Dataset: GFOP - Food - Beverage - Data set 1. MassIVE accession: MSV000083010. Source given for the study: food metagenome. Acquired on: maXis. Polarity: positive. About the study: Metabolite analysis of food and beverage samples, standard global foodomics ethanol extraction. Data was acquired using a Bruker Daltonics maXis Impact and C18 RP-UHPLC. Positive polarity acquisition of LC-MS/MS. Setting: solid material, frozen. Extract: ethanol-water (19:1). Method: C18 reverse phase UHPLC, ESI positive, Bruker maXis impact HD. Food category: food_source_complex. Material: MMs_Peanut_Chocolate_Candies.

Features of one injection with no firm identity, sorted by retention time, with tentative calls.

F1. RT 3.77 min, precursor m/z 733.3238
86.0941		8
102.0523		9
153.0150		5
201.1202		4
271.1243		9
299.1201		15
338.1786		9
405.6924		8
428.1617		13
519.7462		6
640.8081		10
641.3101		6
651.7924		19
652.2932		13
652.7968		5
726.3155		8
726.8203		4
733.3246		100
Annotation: No confident formula. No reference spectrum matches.

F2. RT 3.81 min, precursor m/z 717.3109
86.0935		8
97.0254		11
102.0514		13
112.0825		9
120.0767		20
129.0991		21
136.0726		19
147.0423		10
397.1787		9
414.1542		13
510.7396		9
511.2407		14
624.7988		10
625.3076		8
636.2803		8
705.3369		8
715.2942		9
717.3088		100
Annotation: No confident formula. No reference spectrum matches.

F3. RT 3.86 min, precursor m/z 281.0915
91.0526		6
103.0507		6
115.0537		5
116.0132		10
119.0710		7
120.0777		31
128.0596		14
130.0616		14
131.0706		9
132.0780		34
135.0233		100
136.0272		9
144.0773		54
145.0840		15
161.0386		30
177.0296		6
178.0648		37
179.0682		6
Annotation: C13H17N2O3S+; most likely C13H16N2O3S as [M+H]+. No structure assigned. Likely class: Carboxylic acids and derivatives. Estimated probability 0.84.
Structure candidates for C13H16N2O3S [M+H]+, most likely first: O=C(O)CNC(=O)C1CSC(Cc2ccccc2)N1 (in silico) (0.20); something else (0.80)
Peaks: 145.0840 C7H13O3+; 115.0537 C9H7+; 91.0526 C7H7+

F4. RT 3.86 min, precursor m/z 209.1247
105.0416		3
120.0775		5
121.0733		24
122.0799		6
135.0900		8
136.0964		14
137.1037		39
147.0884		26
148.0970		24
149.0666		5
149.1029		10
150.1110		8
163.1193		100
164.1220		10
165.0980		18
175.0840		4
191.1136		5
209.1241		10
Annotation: Losses from the precursor: CH2O2 to 163.1193. Small ions: 150.1110 C6H16NO3+, 136.0964 C5H14NO3+, 135.0900 C8H11N2+, 122.0799 C4H12NO3+. No confident formula. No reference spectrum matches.

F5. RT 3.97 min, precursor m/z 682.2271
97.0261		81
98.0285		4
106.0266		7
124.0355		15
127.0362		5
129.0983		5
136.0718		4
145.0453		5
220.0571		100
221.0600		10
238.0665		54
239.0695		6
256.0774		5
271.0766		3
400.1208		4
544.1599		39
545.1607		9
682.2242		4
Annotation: C31H40NO16+; most likely C31H39NO16 as [M+H]+. No structure assigned. Estimated probability 0.80.
Peaks: 682.2242 precursor; 544.1599 C23H30NO14+; 400.1208 C17H22NO10+; 220.0571 C11H10NO4+

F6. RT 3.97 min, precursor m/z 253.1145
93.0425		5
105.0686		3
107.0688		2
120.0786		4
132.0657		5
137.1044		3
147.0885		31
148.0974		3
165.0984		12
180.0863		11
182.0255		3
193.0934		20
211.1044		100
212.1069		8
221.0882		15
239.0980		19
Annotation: Losses from the precursor: CH4O to 221.0882, C2H2O to 211.1044, C2H4O2 to 193.0934. No confident formula. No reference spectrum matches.

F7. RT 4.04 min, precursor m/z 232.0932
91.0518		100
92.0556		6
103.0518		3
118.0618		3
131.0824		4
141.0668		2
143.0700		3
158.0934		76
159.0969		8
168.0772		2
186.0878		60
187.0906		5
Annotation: Best ion formula, uncertain: C11H15NNaO3+. Estimated probability 0.55.
Peaks: 186.0878 C10H13NNaO+ (loss of CH2O2); 158.0934 C9H13NNa+ (loss of C2H2O3)

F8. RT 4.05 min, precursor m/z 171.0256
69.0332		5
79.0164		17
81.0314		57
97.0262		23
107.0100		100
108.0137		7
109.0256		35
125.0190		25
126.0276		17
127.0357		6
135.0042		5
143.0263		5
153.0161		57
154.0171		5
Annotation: Best ion formula, uncertain: C5H8NaO5+. Possibly formed in the source. Estimated probability 0.75.
Peaks: 127.0357 C4H8NaO3+ (loss of CO2); 125.0190 C4H6NaO3+ (loss of CH2O2); 109.0256 C4H6NaO2+ (loss of CH2O3); 107.0100 C4H4NaO2+ (loss of CH2O2 + H2O); 97.0262 C3H6NaO2+ (loss of C2H2O3); 81.0314 C3H6NaO+ (loss of C2H2O4); 79.0164 C5H3O+ (loss of H5NaO4); 69.0332 C4H5O+
